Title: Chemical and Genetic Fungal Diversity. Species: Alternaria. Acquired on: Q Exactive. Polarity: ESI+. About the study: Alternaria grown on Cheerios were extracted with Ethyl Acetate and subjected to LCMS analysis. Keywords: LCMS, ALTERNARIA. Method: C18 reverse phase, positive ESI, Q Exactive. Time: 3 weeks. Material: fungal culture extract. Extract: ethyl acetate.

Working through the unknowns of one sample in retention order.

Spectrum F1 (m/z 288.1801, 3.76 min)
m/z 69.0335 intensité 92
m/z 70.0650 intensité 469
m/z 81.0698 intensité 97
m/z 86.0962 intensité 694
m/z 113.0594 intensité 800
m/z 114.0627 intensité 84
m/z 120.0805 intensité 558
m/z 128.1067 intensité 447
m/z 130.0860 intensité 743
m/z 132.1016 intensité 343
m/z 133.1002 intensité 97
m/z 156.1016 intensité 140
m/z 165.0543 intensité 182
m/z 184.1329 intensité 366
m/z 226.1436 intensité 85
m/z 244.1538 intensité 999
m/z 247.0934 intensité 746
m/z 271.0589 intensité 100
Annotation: C14H26NO5+; most likely C14H25NO5 as [M+H]+. No structure assigned. Class: Carboxylic acids and derivatives. This scan alone may not settle the call. Confidence 0.82.
Annotated peaks: 69.0335 = C4H5O+; 70.0650 = C4H8N+; 81.0698 = C6H9+; 86.0962 = C5H12N+; 113.0594 = C6H9O2+ (C8H17NO3 lost); 120.0805 = C8H10N+ (C6H16O5 lost); 128.1067 = C7H14NO+ (C7H12O4 lost); 130.0860 = C6H12NO2+ (C8H14O3 lost); 132.1016 = C6H14NO2+ (C8H12O3 lost); 133.1002 = C10H13+ (C4H13NO5 lost); 156.1016 = C8H14NO2+ (C6H12O3 lost); 184.1329 = C10H18NO2+ (C4H8O3 lost); 226.1436 = C12H20NO3+ (C2H6O2 lost); 244.1538 = C12H22NO4+ (C2H4O lost)

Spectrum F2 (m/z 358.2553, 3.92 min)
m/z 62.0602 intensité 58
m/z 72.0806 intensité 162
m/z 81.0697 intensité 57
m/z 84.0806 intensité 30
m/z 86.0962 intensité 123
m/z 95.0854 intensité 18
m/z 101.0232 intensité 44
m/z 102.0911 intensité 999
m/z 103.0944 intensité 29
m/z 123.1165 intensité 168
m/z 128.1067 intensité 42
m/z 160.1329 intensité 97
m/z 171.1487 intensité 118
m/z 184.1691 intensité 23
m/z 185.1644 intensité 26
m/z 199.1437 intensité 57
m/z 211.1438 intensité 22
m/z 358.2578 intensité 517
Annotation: Small ions: 160.1329 C8H18NO2+, 123.1165 C9H15+, 102.0911 C5H12NO+, 86.0962 C5H12N+, 81.0697 C6H9+, 72.0806 C4H10N+, 62.0602 C2H8NO+. No confident formula. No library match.

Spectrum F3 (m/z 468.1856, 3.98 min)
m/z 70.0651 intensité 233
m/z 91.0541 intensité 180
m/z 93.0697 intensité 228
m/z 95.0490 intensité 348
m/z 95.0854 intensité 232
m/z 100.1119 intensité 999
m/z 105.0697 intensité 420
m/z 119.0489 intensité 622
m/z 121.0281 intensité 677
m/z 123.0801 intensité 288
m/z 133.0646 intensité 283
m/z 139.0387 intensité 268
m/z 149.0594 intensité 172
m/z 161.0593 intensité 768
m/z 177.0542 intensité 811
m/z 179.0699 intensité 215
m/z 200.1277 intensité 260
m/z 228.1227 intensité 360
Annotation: Ion formula probably C22H30NO10+. Confidence 0.70.
Annotated peaks: 91.0541 = C7H7+; 93.0697 = C7H9+; 95.0490 = C6H7O+; 95.0854 = C7H11+; 105.0697 = C8H9+; 119.0489 = C8H7O+; 121.0281 = C7H5O2+; 123.0801 = C8H11O+; 133.0646 = C9H9O+; 139.0387 = C7H7O3+; 149.0594 = C9H9O2+; 161.0593 = C10H9O2+; 177.0542 = C10H9O3+; 179.0699 = C10H11O3+; 200.1277 = C10H18NO3+; 228.1227 = C11H18NO4+

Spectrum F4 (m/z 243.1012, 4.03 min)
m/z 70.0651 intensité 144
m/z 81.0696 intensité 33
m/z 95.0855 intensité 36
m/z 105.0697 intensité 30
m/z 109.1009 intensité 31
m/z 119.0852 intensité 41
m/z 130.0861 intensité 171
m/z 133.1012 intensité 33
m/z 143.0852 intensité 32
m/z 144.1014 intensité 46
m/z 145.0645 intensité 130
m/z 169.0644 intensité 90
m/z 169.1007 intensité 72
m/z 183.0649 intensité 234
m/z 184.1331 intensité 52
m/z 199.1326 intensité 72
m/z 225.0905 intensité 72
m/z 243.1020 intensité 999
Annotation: Neutral losses: H2O to 225.0905, C2H2O3 to 169.1007. Small ions: 169.1007 C13H13+, 143.0852 C11H11+, 133.1012 C10H13+, 119.0852 C9H11+, 105.0697 C8H9+, 95.0855 C7H11+, 81.0696 C6H9+, 70.0651 C4H8N+. Commonly read as 70.0651 (proline immonium), though other structures fit. No confident formula. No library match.

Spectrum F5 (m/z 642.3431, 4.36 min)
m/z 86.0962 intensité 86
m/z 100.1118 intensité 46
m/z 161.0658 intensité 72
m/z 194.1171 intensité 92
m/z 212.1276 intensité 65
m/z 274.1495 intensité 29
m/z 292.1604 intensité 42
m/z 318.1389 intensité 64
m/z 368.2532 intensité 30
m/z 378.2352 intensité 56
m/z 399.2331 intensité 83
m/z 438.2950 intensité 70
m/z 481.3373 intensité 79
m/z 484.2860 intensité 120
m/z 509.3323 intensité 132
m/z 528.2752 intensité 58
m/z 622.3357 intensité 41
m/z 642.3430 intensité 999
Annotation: Neutral losses: HF to 622.3357. Small ions: 100.1118 C6H14N+, 86.0962 C5H12N+. Commonly read as 86.0962 (leucine or isoleucine immonium), though other structures fit. No confident formula. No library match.

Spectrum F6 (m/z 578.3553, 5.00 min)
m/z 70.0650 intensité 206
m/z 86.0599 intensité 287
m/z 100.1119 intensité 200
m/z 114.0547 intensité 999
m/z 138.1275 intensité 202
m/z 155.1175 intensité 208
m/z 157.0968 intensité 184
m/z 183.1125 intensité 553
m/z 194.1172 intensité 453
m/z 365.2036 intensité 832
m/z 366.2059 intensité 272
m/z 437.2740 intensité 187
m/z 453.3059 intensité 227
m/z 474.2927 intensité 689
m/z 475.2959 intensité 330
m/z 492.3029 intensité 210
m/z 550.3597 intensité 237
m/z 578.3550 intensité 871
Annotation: C29H48N5O7+; most likely C29H47N5O7 as [M+H]+. No structure assigned. Class: Peptidomimetics. Confidence 0.80.
Annotated peaks: 70.0650 = C4H8N+; 86.0599 = C4H8NO+; 100.1119 = C6H14N+; 114.0547 = C5H8NO2+; 138.1275 = C9H16N+; 155.1175 = C8H15N2O+; 157.0968 = C7H13N2O2+; 183.1125 = C9H15N2O2+; 194.1172 = C11H16NO2+; 365.2036 = C14H29N4O7+; 437.2740 = C22H37N4O5+ (C7H11NO2 lost); 453.3059 = C23H41N4O5+ (C6H7NO2 lost); 474.2927 = C21H40N5O7+ (C8H8 lost); 550.3597 = C28H48N5O6+ (CO lost); 578.3550 = C29H48N5O7+ precursor

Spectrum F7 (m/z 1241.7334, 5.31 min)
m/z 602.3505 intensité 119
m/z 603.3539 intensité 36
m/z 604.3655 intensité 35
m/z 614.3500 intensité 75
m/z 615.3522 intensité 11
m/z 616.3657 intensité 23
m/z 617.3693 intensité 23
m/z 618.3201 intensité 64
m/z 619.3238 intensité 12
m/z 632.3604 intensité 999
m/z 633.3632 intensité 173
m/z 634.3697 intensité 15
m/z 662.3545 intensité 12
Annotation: Ion formula probably C60H102N10NaO16+. This ion alone may not settle the call. Some main peaks are unassigned, so the spectrum may be mixed.

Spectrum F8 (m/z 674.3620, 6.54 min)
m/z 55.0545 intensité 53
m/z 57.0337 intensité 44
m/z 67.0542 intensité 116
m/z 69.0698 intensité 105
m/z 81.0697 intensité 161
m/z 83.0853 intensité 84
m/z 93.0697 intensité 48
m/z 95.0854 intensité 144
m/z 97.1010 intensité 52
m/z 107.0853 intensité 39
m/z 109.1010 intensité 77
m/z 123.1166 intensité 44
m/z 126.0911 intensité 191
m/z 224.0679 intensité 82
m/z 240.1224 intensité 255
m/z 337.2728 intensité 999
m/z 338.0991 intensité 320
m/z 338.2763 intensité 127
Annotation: Small ions: 126.0911 C7H12NO+, 109.1010 C8H13+, 97.1010 C7H13+, 95.0854 C7H11+, 83.0853 C6H11+, 81.0697 C6H9+, 69.0698 C5H9+, 67.0542 C5H7+, 55.0545 C4H7+. No confident formula. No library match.

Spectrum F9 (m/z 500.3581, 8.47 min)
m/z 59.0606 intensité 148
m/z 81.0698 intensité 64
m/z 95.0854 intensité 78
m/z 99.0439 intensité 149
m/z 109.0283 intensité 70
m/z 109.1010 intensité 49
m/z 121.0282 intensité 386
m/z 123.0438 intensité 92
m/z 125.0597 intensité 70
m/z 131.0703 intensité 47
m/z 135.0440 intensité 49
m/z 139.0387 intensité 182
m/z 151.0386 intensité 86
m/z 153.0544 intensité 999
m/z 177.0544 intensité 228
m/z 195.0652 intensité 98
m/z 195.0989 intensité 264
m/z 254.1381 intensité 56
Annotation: Small ions: 153.0544 C8H9O3+, 139.0387 C7H7O3+, 125.0597 C7H9O2+, 123.0438 C7H7O2+, 109.0283 C6H5O2+, 99.0439 C5H7O2+, 95.0854 C7H11+, 81.0698 C6H9+, 59.0606 C2H7N2+. No confident formula. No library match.

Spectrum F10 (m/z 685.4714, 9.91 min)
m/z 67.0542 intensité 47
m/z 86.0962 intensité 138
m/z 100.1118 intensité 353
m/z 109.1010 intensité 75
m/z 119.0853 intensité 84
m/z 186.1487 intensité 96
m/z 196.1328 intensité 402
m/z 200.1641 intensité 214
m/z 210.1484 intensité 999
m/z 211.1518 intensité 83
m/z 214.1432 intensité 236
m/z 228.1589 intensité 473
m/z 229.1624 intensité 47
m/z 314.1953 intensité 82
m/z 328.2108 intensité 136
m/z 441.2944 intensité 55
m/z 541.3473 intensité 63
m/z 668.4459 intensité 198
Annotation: C35H65N4O9+; most likely C35H61N3O9 as [M+NH4]+. No structure assigned. Class: Peptidomimetics. Confidence 0.99.
Candidates for C35H61N3O9 [M+NH4]+, with the chance of each: Enniatin A1, CCC(C)C1C(=O)OC(C(C)C)C(=O)N(C)C(C(C)CC)C(=O)OC(C(C)C)C(=O)N(C)C(C(C)C)C(=O)OC(C(C)C)C(=O)N1C, p=10%; CCC(C)C1C(=O)OC(C(C)C)C(=O)N(C)C(CC(C)C)C(=O)OC(C(C)C)C(=O)N(C)C(C(C)C)C(=O)OC(C(C)C)C(=O)N1C, p=3%; not listed, p=87%
Annotated peaks: 67.0542 = C5H7+; 86.0962 = C5H12N+; 100.1118 = C6H14N+; 109.1010 = C8H13+; 119.0853 = C9H11+; 186.1487 = C10H20NO2+; 196.1328 = C11H18NO2+; 200.1641 = C11H22NO2+; 210.1484 = C12H20NO2+; 214.1432 = C11H20NO3+; 228.1589 = C12H22NO3+; 314.1953 = C16H28NO5+; 328.2108 = C17H30NO5+; 441.2944 = C23H41N2O6+; 541.3473 = C28H49N2O8+ (C7H16N2O lost); 668.4459 = C35H62N3O9+ (NH3 lost)

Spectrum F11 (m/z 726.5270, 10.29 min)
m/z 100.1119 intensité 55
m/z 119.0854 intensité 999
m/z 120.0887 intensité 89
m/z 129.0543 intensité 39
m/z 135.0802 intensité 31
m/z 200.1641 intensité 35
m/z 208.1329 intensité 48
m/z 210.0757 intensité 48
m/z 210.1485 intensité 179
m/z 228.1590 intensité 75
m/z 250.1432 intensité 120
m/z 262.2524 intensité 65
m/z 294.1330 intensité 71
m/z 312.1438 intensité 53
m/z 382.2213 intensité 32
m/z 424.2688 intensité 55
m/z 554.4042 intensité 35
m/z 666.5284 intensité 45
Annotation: Small ions: 119.0854 C9H11+, 100.1119 C6H14N+. Tentative formulas, best first: C44H72NO7+ 0.31. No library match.

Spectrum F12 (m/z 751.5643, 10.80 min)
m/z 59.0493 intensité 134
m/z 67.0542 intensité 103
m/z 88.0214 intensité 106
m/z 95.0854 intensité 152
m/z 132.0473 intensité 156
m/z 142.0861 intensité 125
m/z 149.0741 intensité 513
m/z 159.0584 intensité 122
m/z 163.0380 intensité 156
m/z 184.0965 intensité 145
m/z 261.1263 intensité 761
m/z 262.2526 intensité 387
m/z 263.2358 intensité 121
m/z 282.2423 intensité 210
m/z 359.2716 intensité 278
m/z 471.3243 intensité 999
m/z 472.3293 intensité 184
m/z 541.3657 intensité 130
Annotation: Small ions: 142.0861 C7H12NO2+, 95.0854 C7H11+, 67.0542 C5H7+, 59.0493 C3H7O+. Tentative formulas, best first: C43H79N2O6S+ 0.38. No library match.

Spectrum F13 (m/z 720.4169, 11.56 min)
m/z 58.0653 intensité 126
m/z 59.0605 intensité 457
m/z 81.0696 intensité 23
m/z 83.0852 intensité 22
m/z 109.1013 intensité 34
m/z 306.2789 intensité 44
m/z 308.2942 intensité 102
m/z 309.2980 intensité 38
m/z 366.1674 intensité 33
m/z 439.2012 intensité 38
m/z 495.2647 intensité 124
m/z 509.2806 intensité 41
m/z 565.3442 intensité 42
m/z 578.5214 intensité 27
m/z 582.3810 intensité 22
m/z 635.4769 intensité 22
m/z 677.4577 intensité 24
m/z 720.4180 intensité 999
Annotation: Tentatively Enniatin A, CCC(C)C1C(=O)OC(C(C)C)C(=O)N(C)C(C(C)CC)C(=O)OC(C(C)C)C(=O)N(C)C(C(C)CC)C(=O)OC(C(C)C)C(=O)N1C or a related isomer (C36H63N3O9, [M+K]+). This ion alone may not settle the call. Confidence 0.64.
Annotated peaks: 58.0653 = C3H8N+; 59.0605 = C2H7N2+; 81.0696 = C6H9+; 83.0852 = C6H11+; 109.1013 = C8H13+; 306.2789 = C20H36NO+; 308.2942 = C20H38NO+; 366.1674 = C17H29KNO5+; 509.2806 = C21H46KN2O9+; 565.3442 = C25H54KN2O9+ (C11H9N lost); 720.4180 = C36H63KN3O9+ precursor

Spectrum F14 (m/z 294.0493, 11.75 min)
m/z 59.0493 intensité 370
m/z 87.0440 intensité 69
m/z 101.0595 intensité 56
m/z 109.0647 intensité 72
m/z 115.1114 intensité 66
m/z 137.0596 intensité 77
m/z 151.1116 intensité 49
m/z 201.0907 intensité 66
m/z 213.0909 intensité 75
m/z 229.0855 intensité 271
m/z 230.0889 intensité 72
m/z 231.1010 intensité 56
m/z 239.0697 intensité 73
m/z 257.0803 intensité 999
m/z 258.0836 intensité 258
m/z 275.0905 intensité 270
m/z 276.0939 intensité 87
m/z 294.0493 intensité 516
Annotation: Small ions: 101.0595 C5H9O2+, 87.0440 C4H7O2+, 59.0493 C3H7O+. No confident formula. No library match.
